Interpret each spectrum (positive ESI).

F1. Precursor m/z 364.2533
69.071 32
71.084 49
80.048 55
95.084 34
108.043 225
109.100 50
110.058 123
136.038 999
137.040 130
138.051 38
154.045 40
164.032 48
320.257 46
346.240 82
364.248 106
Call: Likely 2-hydroxy-5-(tetradecanoylamino)benzoic acid, CCCCCCCCCCCCCC(=O)Nc1ccc(O)c(C(=O)O)c1 or a close isomer (C21H33NO4, [M+H]+). Retention 8.0 min.
Possible structures for C21H33NO4 [M+H]+ (probability): 2-hydroxy-5-(tetradecanoylamino)benzoic acid, CCCCCCCCCCCCCC(=O)Nc1ccc(O)c(C(=O)O)c1, p=0.77; none of these, p=0.23

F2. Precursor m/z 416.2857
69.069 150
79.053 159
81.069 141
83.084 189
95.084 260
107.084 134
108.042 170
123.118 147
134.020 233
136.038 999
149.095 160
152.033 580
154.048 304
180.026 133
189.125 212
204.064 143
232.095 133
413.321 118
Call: Best ion formula, uncertain: C19H38N5O5+. This spectrum alone may not be enough to confirm it. Retention 8.4 min.

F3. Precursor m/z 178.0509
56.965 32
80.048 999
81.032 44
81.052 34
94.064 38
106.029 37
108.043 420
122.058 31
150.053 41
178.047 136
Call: Peaks explained: 108.043 C6H6NO+, 81.032 C5H5O+, 80.048 C5H6N+. Ion C9H8NO3+, likely [M+H]+ of C9H7NO3; structure open. Retention 3.0 min.
Possible structures (probability): N-Acetyl Mesalazine, CC(=O)Nc1ccc(O)c(C(=O)O)c1 as [M+H-H2O]+, p=0.17; 4-acetamidosalicylic acid, CC(=O)Nc1ccc(C(=O)O)c(O)c1 as [M+H-H2O]+, p=0.06; 4-(furan-2-ylmethylidene)-2-methyl-1,3-oxazol-5-one, CC1=NC(=Cc2ccco2)C(=O)O1 as [M+H]+, p=0.04; 4-(furan-3-ylmethylidene)-2-methyl-1,3-oxazol-5-one, CC1=NC(=Cc2ccoc2)C(=O)O1 as [M+H]+, p=0.04; none of these, p=0.69

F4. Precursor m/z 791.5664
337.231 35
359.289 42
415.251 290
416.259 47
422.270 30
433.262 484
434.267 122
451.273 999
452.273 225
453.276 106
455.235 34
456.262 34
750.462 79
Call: Best ion formula, uncertain: C48H80KO6+. This ion alone may not settle the call. Retention 7.3 min.

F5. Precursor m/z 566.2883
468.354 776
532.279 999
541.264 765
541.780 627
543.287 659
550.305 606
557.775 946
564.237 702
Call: Best ion formula, uncertain: C31H45KNO6+. This ion alone may not settle the call. Retention 6.5 min.

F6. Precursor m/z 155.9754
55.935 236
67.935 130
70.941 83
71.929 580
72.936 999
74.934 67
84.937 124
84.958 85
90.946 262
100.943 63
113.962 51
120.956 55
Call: Likely inorganic or metal-containing ion. Retention 13.6 min.

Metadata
Species: Homo sapiens
Acquired on: maXis
Study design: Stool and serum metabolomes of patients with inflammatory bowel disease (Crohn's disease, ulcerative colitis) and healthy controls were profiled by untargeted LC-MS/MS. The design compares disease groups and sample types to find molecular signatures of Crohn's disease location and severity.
Clinical group: ulcerative colitis
Material: feces
Data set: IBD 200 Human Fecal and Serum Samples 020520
Keywords: human, fecal, IBD
